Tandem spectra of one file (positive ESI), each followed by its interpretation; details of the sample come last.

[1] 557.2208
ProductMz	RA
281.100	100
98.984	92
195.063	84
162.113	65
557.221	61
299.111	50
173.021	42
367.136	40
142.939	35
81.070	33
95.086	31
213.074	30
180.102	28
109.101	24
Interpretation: [M+Na]+ of C24H38O13, probably CC(O)CC(=O)OC(C)CC(=O)OC(C)CC(=O)OC(C)CC(=O)OC(C)CC(=O)OC(C)CC(=O)O. This ion alone may not settle the call. (p = 0.73). tR 248 s.
Peak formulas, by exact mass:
  557.221 = C24H38NaO13+ precursor
  367.136 = C16H24NaO8+ (C8H14O5 lost)
  299.111 = C12H20NaO7+
  281.100 = C12H18NaO6+
  213.074 = C8H14NaO5+
  195.063 = C8H12NaO4+
  173.021 = C8H6NaO3+
  109.101 = C8H13+
  95.086 = C7H11+
  81.070 = C6H9+

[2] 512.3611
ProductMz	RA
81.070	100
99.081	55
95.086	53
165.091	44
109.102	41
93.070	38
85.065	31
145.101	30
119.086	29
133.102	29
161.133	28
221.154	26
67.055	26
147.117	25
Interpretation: Likely formula C28H46O7 ([M+NH4]+, ion C28H50NO7+). (p = 0.90). tR 248 s.
Ranked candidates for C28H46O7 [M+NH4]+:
  11% Pladienolide A, CCC(O)C(C)C1OC1CC(C)C=CC=C(C)C1OC(=O)CC(O)CCC(C)(O)C(O)C=CC1C
  11% CCC(O)C(C)C1OC1CC(C)C=CC=CC1OC(=O)C(C)C(O)CCC(C)(O)C(O)C=CC1C
  5% CC=CCCC(O)C1CCC(C(O)CCCCCC(=O)CCCCC2CC(CC(C)=O)C(=O)O2)O1
  73% none of these
Peak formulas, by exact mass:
  221.154 = C14H21O2+
  165.091 = C10H13O2+
  161.133 = C12H17+
  147.117 = C11H15+
  145.101 = C11H13+
  133.102 = C10H13+
  119.086 = C9H11+
  109.102 = C8H13+
  99.081 = C6H11O+
  95.086 = C7H11+
  93.070 = C7H9+
  85.065 = C5H9O+
  81.070 = C6H9+
  67.055 = C5H7+

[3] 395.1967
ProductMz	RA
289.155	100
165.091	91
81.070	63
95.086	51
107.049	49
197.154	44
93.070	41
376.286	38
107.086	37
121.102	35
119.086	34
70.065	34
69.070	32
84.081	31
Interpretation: Likely formula C23H26N2O4 ([M+H]+, ion C23H27N2O4+). A better scan would help confirm this. (p = 0.90). tR 249 s.
Peak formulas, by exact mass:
  289.155 = C16H21N2O3+ (C7H6O lost)
  197.154 = C12H21O2+ (C11H6N2O2 lost)
  165.091 = C10H13O2+
  121.102 = C9H13+
  119.086 = C9H11+
  107.086 = C8H11+
  107.049 = C7H7O+
  95.086 = C7H11+
  93.070 = C7H9+
  84.081 = C5H10N+
  81.070 = C6H9+
  70.065 = C4H8N+
  69.070 = C5H9+

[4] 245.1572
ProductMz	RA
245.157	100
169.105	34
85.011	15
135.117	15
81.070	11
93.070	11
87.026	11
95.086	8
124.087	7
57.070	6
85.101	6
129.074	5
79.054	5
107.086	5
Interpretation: Formula candidates: C13H25O2S+ (92% of fragment height). If C13H25O2S+: peaks explained: 169.105 C10H17S+, 135.117 C10H15+, 129.074 C7H13S+, 107.086 C8H11+, 95.086 C7H11+, 93.070 C7H9+, 87.026 C4H7S+, 85.101 C6H13+, 85.011 C4H5S+, 81.070 C6H9+, 79.054 C6H7+, 57.070 C4H9+. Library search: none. tR 249 s.

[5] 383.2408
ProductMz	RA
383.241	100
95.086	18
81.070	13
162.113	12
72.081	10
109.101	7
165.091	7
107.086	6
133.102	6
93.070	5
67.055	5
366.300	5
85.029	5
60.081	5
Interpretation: Low-mass fragments fit 162.113 C7H16NO3+, 133.102 C10H13+, 109.101 C8H13+, 107.086 C8H11+, 95.086 C7H11+, 93.070 C7H9+, 85.029 C4H5O2+, 81.070 C6H9+, 72.081 C4H10N+, 67.055 C5H7+, 60.081 C3H10N+. No confident formula. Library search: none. tR 258 s.

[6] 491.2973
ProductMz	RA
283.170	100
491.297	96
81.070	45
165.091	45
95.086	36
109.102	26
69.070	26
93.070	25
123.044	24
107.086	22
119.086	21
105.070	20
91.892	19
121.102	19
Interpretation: Low-mass fragments fit 165.091 C10H13O2+, 123.044 C7H7O2+, 121.102 C9H13+, 119.086 C9H11+, 109.102 C8H13+, 107.086 C8H11+, 105.070 C8H9+, 95.086 C7H11+, 93.070 C7H9+, 81.070 C6H9+, 69.070 C5H9+. Formula candidates: C24H47N2O4S2+ (96% of fragment height). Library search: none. tR 261 s.

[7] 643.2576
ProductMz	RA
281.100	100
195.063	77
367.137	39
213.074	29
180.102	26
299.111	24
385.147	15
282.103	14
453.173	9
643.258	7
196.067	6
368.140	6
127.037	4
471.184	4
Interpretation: [M+Na]+ of C28H44O15, probably CC(O)CC(=O)OC(C)CC(=O)OC(C)CC(=O)OC(C)CC(=O)OC(C)CC(=O)OC(C)CC(=O)OC(C)CC(=O)O. Class: Carboxylic acids and derivatives. (p = 0.79). tR 262 s.
Ranked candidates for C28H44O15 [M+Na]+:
  79% CC(O)CC(=O)OC(C)CC(=O)OC(C)CC(=O)OC(C)CC(=O)OC(C)CC(=O)OC(C)CC(=O)OC(C)CC(=O)O
  21% none of these
Peak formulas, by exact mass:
  643.258 = C28H44NaO15+ precursor
  453.173 = C20H30NaO10+ (C8H14O5 lost)
  385.147 = C16H26NaO9+
  367.137 = C16H24NaO8+
  299.111 = C12H20NaO7+
  281.100 = C12H18NaO6+
  213.074 = C8H14NaO5+
  195.063 = C8H12NaO4+
  127.037 = C4H8NaO3+

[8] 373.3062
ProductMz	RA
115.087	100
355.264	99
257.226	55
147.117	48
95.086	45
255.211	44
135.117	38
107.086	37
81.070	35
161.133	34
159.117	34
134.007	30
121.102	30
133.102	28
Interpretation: Best ion formula, uncertain: C20H41N2O4+. This spectrum alone may not be enough to confirm it. (p = 0.64). tR 263 s.
Ranked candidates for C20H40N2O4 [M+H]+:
  11% CCCCCCCCCCCCCC(O)CC(=O)NCC(=O)NCCO (in silico)
  89% none of these
Peak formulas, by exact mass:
  257.226 = C19H29+ (CH12N2O4 lost)
  255.211 = C19H27+ (CH14N2O4 lost)
  161.133 = C12H17+
  159.117 = C12H15+
  147.117 = C11H15+
  135.117 = C10H15+
  133.102 = C10H13+
  121.102 = C9H13+
  115.087 = C5H11N2O+
  107.086 = C8H11+
  95.086 = C7H11+
  81.070 = C6H9+

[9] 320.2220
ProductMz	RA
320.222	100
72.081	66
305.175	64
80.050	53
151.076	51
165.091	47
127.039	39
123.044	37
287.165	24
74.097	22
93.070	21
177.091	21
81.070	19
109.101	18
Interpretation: Best ion formula, uncertain: C19H30NO3+. (p = 0.86). tR 267 s.
Peak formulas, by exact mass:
  320.222 = C19H30NO3+ precursor
  177.091 = C11H13O2+ (C8H17NO lost)
  165.091 = C10H13O2+ (C9H17NO lost)
  151.076 = C9H11O2+ (C10H19NO lost)
  127.039 = C6H7O3+ (C13H23N lost)
  123.044 = C7H7O2+ (C12H23NO lost)
  109.101 = C8H13+
  93.070 = C7H9+
  81.070 = C6H9+
  80.050 = C5H6N+
  74.097 = C4H12N+
  72.081 = C4H10N+

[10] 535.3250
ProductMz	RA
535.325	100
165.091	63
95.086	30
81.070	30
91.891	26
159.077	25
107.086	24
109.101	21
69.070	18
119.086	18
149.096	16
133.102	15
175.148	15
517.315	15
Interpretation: Neutral losses: H2O to 517.315. Low-mass fragments fit 159.077 C6H11N2O3+, 149.096 C10H13O+, 133.102 C10H13+, 119.086 C9H11+, 109.101 C8H13+, 107.086 C8H11+, 95.086 C7H11+, 81.070 C6H9+, 69.070 C5H9+. No confident formula. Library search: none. tR 277 s.

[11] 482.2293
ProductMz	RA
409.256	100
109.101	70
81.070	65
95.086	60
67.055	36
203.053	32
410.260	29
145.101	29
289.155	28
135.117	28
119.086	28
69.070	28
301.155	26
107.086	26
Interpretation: Likely formula C26H31N3O6 ([M+H]+, ion C26H32N3O6+). A better scan would help confirm this. (p = 0.83). tR 287 s.
Peak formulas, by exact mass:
  301.155 = C17H21N2O3+ (C9H11NO3 lost)
  289.155 = C16H21N2O3+ (C10H11NO3 lost)
  145.101 = C11H13+
  135.117 = C10H15+
  119.086 = C9H11+
  109.101 = C8H13+
  107.086 = C8H11+
  95.086 = C7H11+
  81.070 = C6H9+
  69.070 = C5H9+
  67.055 = C5H7+

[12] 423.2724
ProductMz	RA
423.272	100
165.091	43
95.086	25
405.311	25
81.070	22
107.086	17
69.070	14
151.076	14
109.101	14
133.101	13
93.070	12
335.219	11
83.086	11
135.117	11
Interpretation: Low-mass fragments fit 151.076 C9H11O2+, 135.117 C10H15+, 133.101 C10H13+, 109.101 C8H13+, 107.086 C8H11+, 95.086 C7H11+, 93.070 C7H9+, 83.086 C6H11+, 81.070 C6H9+, 69.070 C5H9+. No confident formula. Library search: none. tR 288 s.

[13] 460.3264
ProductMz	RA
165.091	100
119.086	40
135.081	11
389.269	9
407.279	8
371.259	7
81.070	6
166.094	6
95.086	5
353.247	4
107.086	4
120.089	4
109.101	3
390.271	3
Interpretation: Best ion formula, uncertain: C24H46NO7+. (p = 0.53). tR 288 s.
Peak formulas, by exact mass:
  407.279 = C24H39O5+ (2 H2O + NH3 lost)
  389.269 = C24H37O4+ (H9NO3 lost)
  371.259 = C24H35O3+ (H11NO4 lost)
  165.091 = C10H13O2+
  135.081 = C9H11O+
  119.086 = C9H11+
  107.086 = C8H11+
  95.086 = C7H11+
  81.070 = C6H9+

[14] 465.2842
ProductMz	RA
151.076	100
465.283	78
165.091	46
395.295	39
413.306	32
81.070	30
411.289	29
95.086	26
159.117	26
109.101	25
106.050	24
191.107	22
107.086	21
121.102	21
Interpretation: Low-mass fragments fit 159.117 C12H15+, 121.102 C9H13+, 109.101 C8H13+, 107.086 C8H11+, 106.050 C3H8NO3+, 95.086 C7H11+, 81.070 C6H9+. No confident formula. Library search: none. tR 288 s.

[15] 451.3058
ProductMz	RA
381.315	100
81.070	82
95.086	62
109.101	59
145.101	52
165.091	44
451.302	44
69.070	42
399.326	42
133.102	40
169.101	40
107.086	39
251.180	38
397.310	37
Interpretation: Composition C26H43O6+; not identified further. A better scan would help confirm this. (p = 0.92). tR 289 s.
Peak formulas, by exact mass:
  451.302 = C26H43O6+ precursor
  169.101 = C13H13+
  165.091 = C10H13O2+
  145.101 = C11H13+
  133.102 = C10H13+
  109.101 = C8H13+
  107.086 = C8H11+
  95.086 = C7H11+
  81.070 = C6H9+
  69.070 = C5H9+

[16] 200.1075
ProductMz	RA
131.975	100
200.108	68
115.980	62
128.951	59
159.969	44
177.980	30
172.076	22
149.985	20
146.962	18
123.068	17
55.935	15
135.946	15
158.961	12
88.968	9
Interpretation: Likely inorganic or metal-containing ion. (p = 0.80). tR 295 s.

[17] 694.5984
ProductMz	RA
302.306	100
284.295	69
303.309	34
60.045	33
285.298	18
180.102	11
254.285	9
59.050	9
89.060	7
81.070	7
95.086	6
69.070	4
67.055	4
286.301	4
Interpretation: Low-mass fragments fit 95.086 C7H11+, 89.060 C4H9O2+, 81.070 C6H9+, 60.045 C2H6NO+, 59.050 C3H7O+. No confident formula. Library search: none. tR 299 s.

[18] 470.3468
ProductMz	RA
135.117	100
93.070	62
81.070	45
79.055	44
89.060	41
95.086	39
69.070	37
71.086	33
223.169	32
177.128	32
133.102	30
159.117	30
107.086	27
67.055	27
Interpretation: Tentatively the lipid CAR 19:2;O2 (C26H47NO6, [M+H]+). A better scan would help confirm this. (p = 0.63). tR 304 s.
Peak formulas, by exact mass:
  223.169 = C14H23O2+
  177.128 = C12H17O+
  159.117 = C12H15+
  135.117 = C10H15+
  133.102 = C10H13+
  107.086 = C8H11+
  95.086 = C7H11+
  93.070 = C7H9+
  81.070 = C6H9+
  79.055 = C6H7+
  71.086 = C5H11+
  69.070 = C5H9+
  67.055 = C5H7+

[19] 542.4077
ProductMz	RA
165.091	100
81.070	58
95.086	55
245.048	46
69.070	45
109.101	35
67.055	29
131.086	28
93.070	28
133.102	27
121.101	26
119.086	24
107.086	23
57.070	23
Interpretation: Likely formula C30H52O7 ([M+NH4]+, ion C30H56NO7+). (p = 0.75). tR 314 s.
Ranked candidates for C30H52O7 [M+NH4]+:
  12% Cubensic acid, CCC(C)CC(C=C(C)C(O)C(C)C=CC(O)C(C)C=CC(O)C(C)C=C(C)C(O)C(C)C(=O)O)CO
  12% C=CC(C=C(O)C(O)C(C)C=CC(O)C(C)CCC(O)C(C)C=C(C)C(O)C(C)C(=O)O)CC(C)CC
  76% none of these
Peak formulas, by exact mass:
  165.091 = C10H13O2+
  133.102 = C10H13+
  131.086 = C10H11+
  121.101 = C9H13+
  119.086 = C9H11+
  109.101 = C8H13+
  107.086 = C8H11+
  95.086 = C7H11+
  93.070 = C7H9+
  81.070 = C6H9+
  69.070 = C5H9+
  67.055 = C5H7+
  57.070 = C4H9+

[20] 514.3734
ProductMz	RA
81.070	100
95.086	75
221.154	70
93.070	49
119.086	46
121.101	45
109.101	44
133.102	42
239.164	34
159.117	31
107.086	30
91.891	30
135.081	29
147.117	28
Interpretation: Best ion formula, uncertain: C28H52NO7+. This ion alone may not settle the call. (p = 0.82). tR 316 s.
Peak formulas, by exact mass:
  239.164 = C14H23O3+
  221.154 = C14H21O2+
  159.117 = C12H15+
  147.117 = C11H15+
  135.081 = C9H11O+
  133.102 = C10H13+
  121.101 = C9H13+
  119.086 = C9H11+
  109.101 = C8H13+
  107.086 = C8H11+
  95.086 = C7H11+
  93.070 = C7H9+
  81.070 = C6H9+

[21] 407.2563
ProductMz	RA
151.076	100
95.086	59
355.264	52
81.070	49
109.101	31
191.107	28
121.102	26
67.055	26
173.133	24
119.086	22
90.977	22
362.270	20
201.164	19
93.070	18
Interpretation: Low-mass fragments fit 173.133 C13H17+, 121.102 C9H13+, 119.086 C9H11+, 109.101 C8H13+, 95.086 C7H11+, 93.070 C7H9+, 81.070 C6H9+, 67.055 C5H7+. Formula candidates: C25H36NaO3+ (91% of fragment height). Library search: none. tR 316 s.

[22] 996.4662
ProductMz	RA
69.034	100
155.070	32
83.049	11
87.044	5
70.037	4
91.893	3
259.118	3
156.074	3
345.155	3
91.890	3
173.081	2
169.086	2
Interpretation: Low-mass fragments fit 155.070 C8H11O3+, 83.049 C5H7O+, 69.034 C4H5O+. No confident formula. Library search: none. tR 320 s.

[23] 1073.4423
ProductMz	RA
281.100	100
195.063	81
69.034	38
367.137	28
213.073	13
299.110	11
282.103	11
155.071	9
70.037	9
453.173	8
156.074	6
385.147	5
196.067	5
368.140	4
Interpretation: Low-mass fragments fit 155.071 C8H11O3+, 69.034 C4H5O+. No confident formula. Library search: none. tR 320 s.

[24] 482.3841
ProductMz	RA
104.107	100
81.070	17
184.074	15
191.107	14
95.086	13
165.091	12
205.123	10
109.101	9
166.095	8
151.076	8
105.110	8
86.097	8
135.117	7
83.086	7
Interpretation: Formula candidates: C28H52NO5+ (88% of fragment height). If C28H52NO5+: fragments: 205.123 C13H17O2+, 191.107 C12H15O2+, 165.091 C10H13O2+, 151.076 C9H11O2+, 135.117 C10H15+, 109.101 C8H13+, 104.107 C5H14NO+, 95.086 C7H11+, 86.097 C5H12N+, 83.086 C6H11+, 81.070 C6H9+. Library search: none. tR 325 s.

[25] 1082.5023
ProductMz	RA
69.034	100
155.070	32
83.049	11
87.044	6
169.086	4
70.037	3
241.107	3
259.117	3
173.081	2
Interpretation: Low-mass fragments fit 155.070 C8H11O3+, 87.044 C4H7O2+, 83.049 C5H7O+, 69.034 C4H5O+. No confident formula. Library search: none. tR 328 s.

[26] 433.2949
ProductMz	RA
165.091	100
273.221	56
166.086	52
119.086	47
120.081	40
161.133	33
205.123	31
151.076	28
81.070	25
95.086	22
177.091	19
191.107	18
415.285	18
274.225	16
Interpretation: Neutral losses: H2O to 415.285. Low-mass fragments fit 161.133 C12H17+, 120.081 C8H10N+, 119.086 C9H11+, 95.086 C7H11+, 81.070 C6H9+. No confident formula. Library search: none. tR 343 s.

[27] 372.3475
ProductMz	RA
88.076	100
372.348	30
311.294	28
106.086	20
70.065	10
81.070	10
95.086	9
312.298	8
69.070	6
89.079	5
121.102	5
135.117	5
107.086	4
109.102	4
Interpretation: Likely formula C22H45NO3 ([M+H]+, ion C22H46NO3+). (p = 0.86). tR 345 s.
Ranked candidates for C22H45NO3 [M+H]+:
  30% N,N-bis(2-hydroxyethyl)octadecanamide, CCCCCCCCCCCCCCCCCC(=O)N(CCO)CCO
  7% 2-(2-hydroxyethylamino)ethyl octadecanoate, CCCCCCCCCCCCCCCCCC(=O)OCCNCCO
  63% none of these
Peak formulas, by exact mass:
  372.348 = C22H46NO3+ precursor
  311.294 = C20H39O2+ (C2H7NO lost)
  135.117 = C10H15+
  121.102 = C9H13+
  106.086 = C4H12NO2+
  95.086 = C7H11+
  88.076 = C4H10NO+
  81.070 = C6H9+
  70.065 = C4H8N+
  69.070 = C5H9+

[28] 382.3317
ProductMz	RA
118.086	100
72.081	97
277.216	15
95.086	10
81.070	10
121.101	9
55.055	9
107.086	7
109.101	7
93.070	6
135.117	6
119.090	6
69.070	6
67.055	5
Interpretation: Likely the lipid FA 18:1 amide of valine (C23H43NO3, [M+H]+). (p = 0.84). tR 348 s.
Peak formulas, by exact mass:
  135.117 = C10H15+
  121.101 = C9H13+
  118.086 = C5H12NO2+
  109.101 = C8H13+
  107.086 = C8H11+
  95.086 = C7H11+
  93.070 = C7H9+
  81.070 = C6H9+
  72.081 = C4H10N+
  69.070 = C5H9+
  67.055 = C5H7+
  55.055 = C4H7+

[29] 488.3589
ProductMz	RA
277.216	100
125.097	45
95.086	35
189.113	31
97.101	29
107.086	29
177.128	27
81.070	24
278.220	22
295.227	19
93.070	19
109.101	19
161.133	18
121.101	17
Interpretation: Low-mass fragments fit 161.133 C12H17+, 125.097 C8H13O+, 121.101 C9H13+, 109.101 C8H13+, 107.086 C8H11+, 97.101 C7H13+, 95.086 C7H11+, 93.070 C7H9+, 81.070 C6H9+. Formula candidates: C26H50NO7+ (81% of fragment height). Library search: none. tR 350 s.

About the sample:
Sample origin: Homo sapiens
MS platform: Q Exactive
Study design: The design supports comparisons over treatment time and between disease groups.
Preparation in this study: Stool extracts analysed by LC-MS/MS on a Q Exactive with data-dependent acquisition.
Sample metadata: material: feces; time: week 3; clinical group: inflammatory bowel disease
Data set: Untargeted Metabolomics Samples UCSD
Tags: untargeted metabolomics, LCMS
Repository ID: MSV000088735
